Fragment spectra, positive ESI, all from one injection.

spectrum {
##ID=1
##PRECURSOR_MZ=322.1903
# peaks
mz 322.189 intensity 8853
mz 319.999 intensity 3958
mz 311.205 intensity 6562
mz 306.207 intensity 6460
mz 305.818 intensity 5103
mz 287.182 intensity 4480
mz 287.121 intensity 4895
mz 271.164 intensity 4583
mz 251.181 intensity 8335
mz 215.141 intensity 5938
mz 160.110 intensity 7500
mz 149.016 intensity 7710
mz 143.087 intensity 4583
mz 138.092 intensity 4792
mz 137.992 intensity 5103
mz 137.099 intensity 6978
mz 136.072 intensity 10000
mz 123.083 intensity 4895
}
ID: Ion formula probably C20H24N3O+. Much of the strong signal is not assigned to this ion. Elutes at 4.3 min.

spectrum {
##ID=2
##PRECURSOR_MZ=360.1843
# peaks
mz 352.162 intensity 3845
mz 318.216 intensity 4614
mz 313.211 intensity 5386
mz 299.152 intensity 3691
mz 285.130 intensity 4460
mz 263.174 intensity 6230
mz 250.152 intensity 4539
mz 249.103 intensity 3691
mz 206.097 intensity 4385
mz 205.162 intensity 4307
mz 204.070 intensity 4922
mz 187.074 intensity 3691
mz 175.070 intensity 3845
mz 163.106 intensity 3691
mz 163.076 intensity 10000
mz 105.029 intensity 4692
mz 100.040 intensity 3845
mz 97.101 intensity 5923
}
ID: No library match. No formula scored well. Fragments with one fitting formula: 100.040 C4H6NO2+, 97.101 C7H13+. Elutes at 3.8 min.

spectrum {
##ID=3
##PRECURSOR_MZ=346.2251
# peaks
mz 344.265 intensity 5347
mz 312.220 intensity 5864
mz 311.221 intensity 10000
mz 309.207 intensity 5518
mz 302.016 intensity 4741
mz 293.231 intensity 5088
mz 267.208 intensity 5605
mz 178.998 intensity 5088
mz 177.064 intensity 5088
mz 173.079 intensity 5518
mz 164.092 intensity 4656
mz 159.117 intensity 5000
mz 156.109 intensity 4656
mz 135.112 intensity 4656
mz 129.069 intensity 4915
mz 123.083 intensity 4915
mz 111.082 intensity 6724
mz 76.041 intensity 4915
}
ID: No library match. No formula scored well. Fragments with one fitting formula: 159.117 C12H15+, 135.112 C5H15N2O2+, 111.082 C7H11O+. Elutes at 4.0 min.

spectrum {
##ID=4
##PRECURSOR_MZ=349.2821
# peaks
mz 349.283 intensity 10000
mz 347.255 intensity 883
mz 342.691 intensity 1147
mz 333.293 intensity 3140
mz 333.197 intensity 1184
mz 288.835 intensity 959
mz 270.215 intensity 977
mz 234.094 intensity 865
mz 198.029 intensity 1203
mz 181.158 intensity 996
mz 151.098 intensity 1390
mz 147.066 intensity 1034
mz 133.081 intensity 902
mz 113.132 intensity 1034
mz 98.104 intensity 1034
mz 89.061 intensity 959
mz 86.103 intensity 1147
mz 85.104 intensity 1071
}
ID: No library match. No formula scored well. Fragments with one fitting formula: 113.132 C8H17+, 89.061 C4H9O2+. Possible markers: 89.061 (polyethylene glycol unit). Elutes at 6.8 min.

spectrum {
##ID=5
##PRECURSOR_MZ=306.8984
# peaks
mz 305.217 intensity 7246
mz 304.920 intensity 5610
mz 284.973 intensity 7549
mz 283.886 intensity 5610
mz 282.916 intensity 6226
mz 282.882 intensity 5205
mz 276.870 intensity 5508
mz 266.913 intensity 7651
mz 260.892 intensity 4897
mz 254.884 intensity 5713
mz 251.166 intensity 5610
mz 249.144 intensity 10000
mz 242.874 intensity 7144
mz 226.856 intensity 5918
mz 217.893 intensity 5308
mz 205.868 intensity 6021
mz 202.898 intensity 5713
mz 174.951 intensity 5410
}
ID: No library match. No formula scored well. Neutral losses: CH2O2 to 260.892. Elutes at 10.0 min.

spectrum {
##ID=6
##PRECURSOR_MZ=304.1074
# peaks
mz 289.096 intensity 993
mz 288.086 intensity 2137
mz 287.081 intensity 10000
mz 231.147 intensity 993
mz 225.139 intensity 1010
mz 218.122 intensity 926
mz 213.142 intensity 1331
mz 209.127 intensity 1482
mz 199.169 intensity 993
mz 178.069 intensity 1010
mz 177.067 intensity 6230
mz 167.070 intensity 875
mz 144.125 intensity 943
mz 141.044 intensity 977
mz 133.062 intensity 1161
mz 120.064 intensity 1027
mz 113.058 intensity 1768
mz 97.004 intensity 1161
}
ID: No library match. No formula scored well. Neutral losses: NH3 to 287.081. Fragments with one fitting formula: 120.064 C4H10NO3+. Elutes at 2.4 min.

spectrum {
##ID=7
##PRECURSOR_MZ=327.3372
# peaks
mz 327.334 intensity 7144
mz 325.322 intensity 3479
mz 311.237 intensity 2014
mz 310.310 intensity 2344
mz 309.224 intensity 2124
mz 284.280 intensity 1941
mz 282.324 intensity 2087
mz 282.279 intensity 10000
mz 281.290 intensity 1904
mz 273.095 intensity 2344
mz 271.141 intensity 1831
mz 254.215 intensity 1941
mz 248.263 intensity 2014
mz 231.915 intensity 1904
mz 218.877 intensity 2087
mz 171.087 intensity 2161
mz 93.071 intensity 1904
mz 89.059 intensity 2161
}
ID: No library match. Ranked ion formulas (unconfirmed): C20H43N2O+, score 0.45. Neutral losses: NH3 to 310.310, C2H7N to 282.279. Fragments with one fitting formula: 93.071 C7H9+, 89.059 C4H9O2+. Possible markers: 89.059 (polyethylene glycol unit). Elutes at 6.1 min.

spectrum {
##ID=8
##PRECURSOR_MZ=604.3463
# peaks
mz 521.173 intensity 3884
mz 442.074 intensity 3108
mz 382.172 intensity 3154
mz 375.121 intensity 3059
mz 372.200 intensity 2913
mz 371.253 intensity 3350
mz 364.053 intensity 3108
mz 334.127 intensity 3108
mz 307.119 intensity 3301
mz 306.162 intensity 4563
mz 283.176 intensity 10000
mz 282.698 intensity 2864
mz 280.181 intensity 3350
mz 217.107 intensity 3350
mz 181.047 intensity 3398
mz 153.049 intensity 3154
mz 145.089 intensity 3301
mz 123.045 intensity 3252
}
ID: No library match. No formula scored well. Fragments with one fitting formula: 123.045 C7H7O2+. Elutes at 3.5 min.

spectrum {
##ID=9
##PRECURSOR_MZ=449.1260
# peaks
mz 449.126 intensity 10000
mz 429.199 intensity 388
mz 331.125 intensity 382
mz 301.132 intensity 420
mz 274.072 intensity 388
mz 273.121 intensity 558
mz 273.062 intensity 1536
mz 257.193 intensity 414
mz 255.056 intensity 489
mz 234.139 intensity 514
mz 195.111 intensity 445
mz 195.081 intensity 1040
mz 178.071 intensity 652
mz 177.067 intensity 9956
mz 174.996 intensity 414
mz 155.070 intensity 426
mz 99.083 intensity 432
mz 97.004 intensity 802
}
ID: Ion formula probably C15H32O9P3+. Confidence 0.57. Elutes at 2.8 min.
Fragment ions: m/z 449.126 precursor; m/z 301.132 C11H27O5P2+ loss of C4H5O4P; m/z 255.056 C8H17O5P2+ loss of C7H15O4P; m/z 195.081 C14H11O+; m/z 177.067 C7H14O3P+; m/z 155.070 C8H11O3+; m/z 97.004 CH6O3P+
Candidates for C15H31O9P3 [M+H]+, with the chance of each: CCC1(COP(C)(=O)OCC2(CC)COP(C)(=O)OC2)COP(C)(=O)OC1 0.45; not listed 0.55

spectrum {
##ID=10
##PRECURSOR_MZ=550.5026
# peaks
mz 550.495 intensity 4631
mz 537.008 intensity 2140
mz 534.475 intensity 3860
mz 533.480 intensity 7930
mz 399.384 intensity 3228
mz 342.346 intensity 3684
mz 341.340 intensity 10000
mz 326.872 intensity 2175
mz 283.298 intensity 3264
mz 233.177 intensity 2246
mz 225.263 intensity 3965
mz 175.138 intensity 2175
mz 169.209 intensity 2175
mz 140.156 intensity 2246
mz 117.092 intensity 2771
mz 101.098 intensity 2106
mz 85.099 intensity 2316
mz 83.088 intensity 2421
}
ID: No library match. No formula scored well. Fragments with one fitting formula: 117.092 C6H13O2+. Elutes at 9.7 min.

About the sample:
Sample origin: Homo sapiens
Instrument: maXis
Method: C18 positive ESI, maXis Q-TOF
Clinical group: healthy
Material: skin swab, Arm
Time: week 9
Treatment: personal products resumed
Dataset: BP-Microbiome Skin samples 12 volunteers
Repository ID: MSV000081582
